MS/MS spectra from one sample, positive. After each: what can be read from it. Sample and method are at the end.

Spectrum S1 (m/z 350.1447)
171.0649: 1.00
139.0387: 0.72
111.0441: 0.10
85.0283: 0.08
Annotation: Tentatively COc1ccc(O)c(OC2OC(CO)C(O)C(O)C2O)c1OC or a related isomer (C14H20O9, [M+NH4]+). Elutes at 0.6 min.
Ranked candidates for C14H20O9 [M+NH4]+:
Koaburaside, COc1cc(OC2OC(CO)C(O)C(O)C2O)cc(OC)c1O: 0.23
Leonuriside A, COc1cc(O)cc(OC)c1OC1OC(CO)C(O)C(O)C1O: 0.10
COc1ccc(O)c(OC2OC(CO)C(O)C(O)C2O)c1OC: 0.05
something else: 0.62
Fragment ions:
85.0283 C4H5O2+
111.0441 C6H7O2+
139.0387 C7H7O3+
171.0649 C8H11O4+

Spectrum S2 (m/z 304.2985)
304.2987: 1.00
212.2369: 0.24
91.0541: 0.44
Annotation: Likely formula C21H38N ([M]+, ion C21H38N+). Elutes at 5.3 min.
Ranked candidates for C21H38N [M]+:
Benzododecinium, CCCCCCCCCCCC[N+](C)(C)Cc1ccccc1: 0.30
benzyl-dodecan-2-yl-dimethylazanium, CCCCCCCCCCC(C)[N+](C)(C)Cc1ccccc1: 0.05
something else: 0.65
Fragment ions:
91.0541 C7H7+
212.2369 C14H30N+
304.2987 C21H38N+ precursor

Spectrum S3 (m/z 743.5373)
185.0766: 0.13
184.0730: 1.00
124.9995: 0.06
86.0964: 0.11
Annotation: Best ion formula, uncertain: C41H77NO8P+. Elutes at 5.4 min.

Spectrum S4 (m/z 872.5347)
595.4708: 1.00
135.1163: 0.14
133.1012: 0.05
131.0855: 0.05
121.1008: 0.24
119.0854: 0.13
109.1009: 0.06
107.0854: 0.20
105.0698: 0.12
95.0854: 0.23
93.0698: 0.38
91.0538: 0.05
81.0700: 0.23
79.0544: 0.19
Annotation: By mass alone: 135.1163 C10H15+, 121.1008 C9H13+, 119.0854 C9H11+, 109.1009 C8H13+, 107.0854 C8H11+, 105.0698 C8H9+, 95.0854 C7H11+, 93.0698 C7H9+, 81.0700 C6H9+, 79.0544 C6H7+. Elutes at 5.5 min.

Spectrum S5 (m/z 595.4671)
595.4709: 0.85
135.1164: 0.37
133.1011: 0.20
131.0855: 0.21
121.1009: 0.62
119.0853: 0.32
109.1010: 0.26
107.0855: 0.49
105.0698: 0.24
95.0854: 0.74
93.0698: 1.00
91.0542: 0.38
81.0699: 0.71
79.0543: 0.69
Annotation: Best ion formula, uncertain: C39H63O4+. Elutes at 5.6 min.
Fragment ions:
79.0543 C6H7+
81.0699 C6H9+
91.0542 C7H7+
93.0698 C7H9+
95.0854 C7H11+
105.0698 C8H9+
107.0855 C8H11+
109.1010 C8H13+
119.0853 C9H11+
121.1009 C9H13+
131.0855 C10H11+
133.1011 C10H13+
135.1164 C10H15+
595.4709 C39H63O4+ precursor

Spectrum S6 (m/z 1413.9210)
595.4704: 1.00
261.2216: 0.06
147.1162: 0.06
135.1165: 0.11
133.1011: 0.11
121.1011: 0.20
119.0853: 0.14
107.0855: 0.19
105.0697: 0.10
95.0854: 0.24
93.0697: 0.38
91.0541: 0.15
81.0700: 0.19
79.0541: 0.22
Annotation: Best ion formula, uncertain: C80H135O16P2+. This ion alone may not settle the call. Elutes at 5.8 min.
Fragment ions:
79.0541 C6H7+
81.0700 C6H9+
91.0541 C7H7+
93.0697 C7H9+
95.0854 C7H11+
105.0697 C8H9+
107.0855 C8H11+
119.0853 C9H11+
121.1011 C9H13+
133.1011 C10H13+
135.1165 C10H15+
147.1162 C11H15+
261.2216 C18H29O+

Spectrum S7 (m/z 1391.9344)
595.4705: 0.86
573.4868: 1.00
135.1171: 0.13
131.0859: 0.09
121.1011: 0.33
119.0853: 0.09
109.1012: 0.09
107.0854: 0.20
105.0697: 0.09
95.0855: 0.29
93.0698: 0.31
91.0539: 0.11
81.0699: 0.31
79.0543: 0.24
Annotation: The ion is C76H138NaO16P2+. This ion alone may not settle the call. Elutes at 5.9 min.
Fragment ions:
79.0543 C6H7+
81.0699 C6H9+
91.0539 C7H7+
93.0698 C7H9+
95.0855 C7H11+
105.0697 C8H9+
107.0854 C8H11+
109.1012 C8H13+
119.0853 C9H11+
121.1011 C9H13+
131.0859 C10H11+
135.1171 C10H15+

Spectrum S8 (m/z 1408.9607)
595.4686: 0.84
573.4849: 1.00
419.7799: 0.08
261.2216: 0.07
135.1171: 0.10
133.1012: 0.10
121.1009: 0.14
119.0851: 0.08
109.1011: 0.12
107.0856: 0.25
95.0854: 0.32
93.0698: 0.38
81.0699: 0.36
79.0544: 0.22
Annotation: By mass alone: 135.1171 C10H15+, 133.1012 C10H13+, 121.1009 C9H13+, 119.0851 C9H11+, 109.1011 C8H13+, 107.0856 C8H11+, 95.0854 C7H11+, 93.0698 C7H9+, 81.0699 C6H9+, 79.0544 C6H7+. Elutes at 6.0 min.

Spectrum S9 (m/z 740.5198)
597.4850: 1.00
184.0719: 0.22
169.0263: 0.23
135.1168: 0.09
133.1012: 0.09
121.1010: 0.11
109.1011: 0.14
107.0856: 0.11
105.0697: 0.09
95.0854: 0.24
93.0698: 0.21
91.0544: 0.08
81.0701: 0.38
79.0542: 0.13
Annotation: Best ion formula, uncertain: C41H75NO8P+. Elutes at 6.8 min.
Ranked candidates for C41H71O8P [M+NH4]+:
CCC=CCC=CCC=CCCCCCCCC(=O)OC(COC(=O)CCCCCCCC=CCC=CCCCCC)COP(=O)(O)OCC: 0.30
CCC=CCC=CCC=CCCCCCCCCCC(=O)OC(COC(=O)CCCCCCCC=CCC=CCCC)COP(=O)(O)OCC: 0.04
something else: 0.66
Fragment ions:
79.0542 C6H7+
81.0701 C6H9+
91.0544 C7H7+
93.0698 C7H9+
95.0854 C7H11+
105.0697 C8H9+
107.0856 C8H11+
109.1011 C8H13+
121.1010 C9H13+
133.1012 C10H13+
135.1168 C10H15+
169.0263 C4H10O5P+
184.0719 C9H12O4+•

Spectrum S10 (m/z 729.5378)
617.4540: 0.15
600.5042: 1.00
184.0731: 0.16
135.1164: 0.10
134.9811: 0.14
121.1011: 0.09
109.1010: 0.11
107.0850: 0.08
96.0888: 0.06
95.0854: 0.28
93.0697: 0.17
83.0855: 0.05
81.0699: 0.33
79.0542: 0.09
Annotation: By mass alone: 135.1164 C10H15+, 121.1011 C9H13+, 109.1010 C8H13+, 107.0850 C8H11+, 95.0854 C7H11+, 93.0697 C7H9+, 83.0855 C6H11+, 81.0699 C6H9+, 79.0542 C6H7+. Elutes at 7.0 min.

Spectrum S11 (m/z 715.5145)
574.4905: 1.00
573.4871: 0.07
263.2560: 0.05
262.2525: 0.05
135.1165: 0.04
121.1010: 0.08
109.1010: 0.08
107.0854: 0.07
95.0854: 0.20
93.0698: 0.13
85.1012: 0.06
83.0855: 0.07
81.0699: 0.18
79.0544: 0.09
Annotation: By mass alone: 121.1010 C9H13+, 109.1010 C8H13+, 107.0854 C8H11+, 95.0854 C7H11+, 93.0698 C7H9+, 85.1012 C6H13+, 83.0855 C6H11+, 81.0699 C6H9+, 79.0544 C6H7+. Elutes at 7.7 min.

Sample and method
Source: Cucumis melo and Bacillus subtilis
Acquired on: Q Exactive
Study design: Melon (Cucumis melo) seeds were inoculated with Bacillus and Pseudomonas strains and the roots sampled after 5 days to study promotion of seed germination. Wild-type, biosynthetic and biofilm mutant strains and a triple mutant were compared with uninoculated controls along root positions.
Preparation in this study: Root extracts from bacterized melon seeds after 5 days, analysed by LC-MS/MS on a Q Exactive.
Time: 5 days
Strain: FZB42
Material: seed root
Genotype: fen knockout
Setting: root position: extremo
Project: Bacterized roots 3
